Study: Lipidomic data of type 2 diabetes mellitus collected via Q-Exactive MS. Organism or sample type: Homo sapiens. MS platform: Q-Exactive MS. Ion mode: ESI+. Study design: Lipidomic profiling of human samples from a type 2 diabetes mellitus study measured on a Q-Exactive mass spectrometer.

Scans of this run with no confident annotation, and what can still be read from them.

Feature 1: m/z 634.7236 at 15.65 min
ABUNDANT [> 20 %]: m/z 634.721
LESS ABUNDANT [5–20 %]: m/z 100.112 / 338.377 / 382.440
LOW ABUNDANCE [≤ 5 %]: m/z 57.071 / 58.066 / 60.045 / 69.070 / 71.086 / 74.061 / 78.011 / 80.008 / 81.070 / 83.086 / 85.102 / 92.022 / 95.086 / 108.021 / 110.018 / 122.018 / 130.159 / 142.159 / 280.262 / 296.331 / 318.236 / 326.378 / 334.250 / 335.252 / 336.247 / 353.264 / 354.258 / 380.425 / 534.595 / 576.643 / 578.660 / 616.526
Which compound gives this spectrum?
Fragment formulas: 142.159 C9H20N+, 100.112 C6H14N+, 58.066 C3H8N+. [M]+ of C44H92N; a weak lead is dibutyl(dioctadecyl)azanium, CCCCCCCCCCCCCCCCCC[N+](CCCC)(CCCC)CCCCCCCCCCCCCCCCCC or something close to it.

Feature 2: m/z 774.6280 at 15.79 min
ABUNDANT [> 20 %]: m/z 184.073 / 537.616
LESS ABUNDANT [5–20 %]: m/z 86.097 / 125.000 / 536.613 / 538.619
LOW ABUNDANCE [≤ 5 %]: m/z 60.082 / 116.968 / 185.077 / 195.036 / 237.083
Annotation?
A weak lead: PC O-36:2, C44H86NO7P, [M+H]+. The selected precursor is its M+2 isotope peak.

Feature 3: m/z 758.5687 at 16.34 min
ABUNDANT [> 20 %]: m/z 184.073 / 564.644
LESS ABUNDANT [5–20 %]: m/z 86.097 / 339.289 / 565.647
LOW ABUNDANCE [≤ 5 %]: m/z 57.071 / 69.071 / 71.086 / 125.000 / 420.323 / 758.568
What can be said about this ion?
Main product ions: 184.073 C5H15NO4P+, 86.097 C5H12N+. The ion is C42H81NO8P+. Much of the strong signal is not assigned to this ion.

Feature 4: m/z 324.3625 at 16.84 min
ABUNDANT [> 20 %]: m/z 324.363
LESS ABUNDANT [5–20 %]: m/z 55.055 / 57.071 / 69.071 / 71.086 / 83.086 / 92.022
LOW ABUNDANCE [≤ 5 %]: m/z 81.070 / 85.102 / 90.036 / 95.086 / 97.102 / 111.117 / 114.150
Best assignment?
Assigned ions: 83.086 C6H11+, 71.086 C5H11+, 69.071 C5H9+, 57.071 C4H9+. The ion is C22H46N+.

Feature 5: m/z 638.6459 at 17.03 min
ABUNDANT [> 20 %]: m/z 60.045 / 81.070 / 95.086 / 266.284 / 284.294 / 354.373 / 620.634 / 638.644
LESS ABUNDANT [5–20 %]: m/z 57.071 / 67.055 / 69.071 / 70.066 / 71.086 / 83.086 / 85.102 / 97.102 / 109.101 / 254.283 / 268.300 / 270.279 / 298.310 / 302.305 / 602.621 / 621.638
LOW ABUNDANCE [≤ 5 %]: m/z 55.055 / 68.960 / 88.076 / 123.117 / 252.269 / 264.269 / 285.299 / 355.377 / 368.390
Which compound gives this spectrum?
Peaks explained: 620.634 C41H82NO2+, 354.373 C23H48NO+, 95.086 C7H11+, 81.070 C6H9+, 67.055 C5H7+, 60.045 C2H6NO+. A weak lead: Cer 41:0;O2, C41H83NO3, [M+H]+.

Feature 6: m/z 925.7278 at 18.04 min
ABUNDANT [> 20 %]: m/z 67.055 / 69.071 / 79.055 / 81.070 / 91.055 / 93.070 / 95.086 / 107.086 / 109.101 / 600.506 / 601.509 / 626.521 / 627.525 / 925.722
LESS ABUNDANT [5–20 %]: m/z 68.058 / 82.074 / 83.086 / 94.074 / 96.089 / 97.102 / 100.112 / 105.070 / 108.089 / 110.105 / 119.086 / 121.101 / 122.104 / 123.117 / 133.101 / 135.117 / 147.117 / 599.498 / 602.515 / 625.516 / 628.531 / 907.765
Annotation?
Fragments with one fitting formula: 95.086 C7H11+, 93.070 C7H9+, 81.070 C6H9+, 79.055 C6H7+, 67.055 C5H7+.

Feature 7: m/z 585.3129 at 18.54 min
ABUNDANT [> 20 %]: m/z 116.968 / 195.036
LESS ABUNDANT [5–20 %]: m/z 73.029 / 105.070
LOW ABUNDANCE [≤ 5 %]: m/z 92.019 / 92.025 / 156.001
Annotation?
Fragments with one fitting formula: 105.070 C8H9+, 73.029 C3H5O2+.

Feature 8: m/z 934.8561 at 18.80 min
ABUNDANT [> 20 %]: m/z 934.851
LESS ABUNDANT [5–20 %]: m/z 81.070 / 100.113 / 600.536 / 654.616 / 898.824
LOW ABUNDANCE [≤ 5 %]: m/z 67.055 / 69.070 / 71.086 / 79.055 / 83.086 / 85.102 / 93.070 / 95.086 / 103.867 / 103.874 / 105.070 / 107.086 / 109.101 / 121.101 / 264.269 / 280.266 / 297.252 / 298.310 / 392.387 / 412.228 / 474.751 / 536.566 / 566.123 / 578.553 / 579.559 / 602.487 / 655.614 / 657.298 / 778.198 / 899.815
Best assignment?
Fragments with one fitting formula: 100.113 C6H14N+, 95.086 C7H11+, 83.086 C6H11+, 81.070 C6H9+, 69.070 C5H9+.

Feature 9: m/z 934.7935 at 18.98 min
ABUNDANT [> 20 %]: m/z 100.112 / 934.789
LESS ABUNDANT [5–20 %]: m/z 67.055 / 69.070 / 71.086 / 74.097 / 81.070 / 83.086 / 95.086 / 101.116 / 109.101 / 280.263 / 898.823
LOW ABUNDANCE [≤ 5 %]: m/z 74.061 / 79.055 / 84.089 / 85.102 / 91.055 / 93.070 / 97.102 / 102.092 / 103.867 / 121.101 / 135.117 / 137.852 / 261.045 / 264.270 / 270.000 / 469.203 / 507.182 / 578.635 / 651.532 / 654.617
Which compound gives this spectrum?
Fragments with one fitting formula: 100.112 C6H14N+, 95.086 C7H11+, 83.086 C6H11+, 81.070 C6H9+, 67.055 C5H7+.

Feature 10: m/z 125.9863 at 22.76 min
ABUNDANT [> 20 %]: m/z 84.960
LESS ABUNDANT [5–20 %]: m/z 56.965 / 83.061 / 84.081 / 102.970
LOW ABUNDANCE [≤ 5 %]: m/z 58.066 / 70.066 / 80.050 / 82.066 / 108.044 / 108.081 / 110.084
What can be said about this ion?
Reads as inorganic or metal-containing ion.

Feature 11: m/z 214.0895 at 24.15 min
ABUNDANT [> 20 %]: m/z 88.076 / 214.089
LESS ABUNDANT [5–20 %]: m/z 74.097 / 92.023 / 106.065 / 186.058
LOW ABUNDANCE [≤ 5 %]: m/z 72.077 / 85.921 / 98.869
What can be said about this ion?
Neutral losses: C2H4 to 186.058. Fragments with one fitting formula: 106.065 C7H8N+, 88.076 C4H10NO+, 74.097 C4H12N+. Candidate ion formulas, none certain: C10H16NO2S+ (55% of fragment height). If right, neutral C10H15NO2S, [M+H]+.
